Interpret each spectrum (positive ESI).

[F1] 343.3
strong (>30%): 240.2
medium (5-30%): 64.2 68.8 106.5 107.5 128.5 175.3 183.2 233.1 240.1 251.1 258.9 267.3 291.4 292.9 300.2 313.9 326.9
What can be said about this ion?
Ion formula C19H39N2O3+; adduct and structure open. A better scan would help confirm this. RT 333 s.

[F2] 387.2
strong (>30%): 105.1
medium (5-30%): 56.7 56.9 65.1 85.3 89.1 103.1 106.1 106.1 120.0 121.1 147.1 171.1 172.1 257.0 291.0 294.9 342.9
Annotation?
Best ion formula, uncertain: C22H27O6+. A better scan would help confirm this. RT 352 s.
Chance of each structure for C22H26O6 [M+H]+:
- Cc1ccc(C2OC3COC(c4ccc(C)cc4)OC3C(C(O)CO)O2)cc1 0.24
- Cc1ccc(C2OC3COC(c4ccccc4C)OC3C(C(O)CO)O2)cc1 0.04
- Cc1cccc(C2OC3COC(c4cccc(C)c4)OC3C(C(O)CO)O2)c1 0.04
- not listed 0.68

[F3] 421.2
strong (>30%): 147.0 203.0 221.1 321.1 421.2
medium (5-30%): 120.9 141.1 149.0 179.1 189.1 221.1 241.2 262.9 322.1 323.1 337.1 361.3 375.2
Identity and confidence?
Best ion formula, uncertain: C18H39NaO7P+. A better scan would help confirm this. RT 419 s.

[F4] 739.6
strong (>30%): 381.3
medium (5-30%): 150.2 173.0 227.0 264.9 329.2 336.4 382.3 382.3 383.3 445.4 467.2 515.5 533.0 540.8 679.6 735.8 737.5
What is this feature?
Best ion formula, uncertain: C42H84NaO8+. The call may need more than this one scan. RT 525 s.

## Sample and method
MS platform: maXis
Run type: blank
Study: ICBG Stuffs Upload
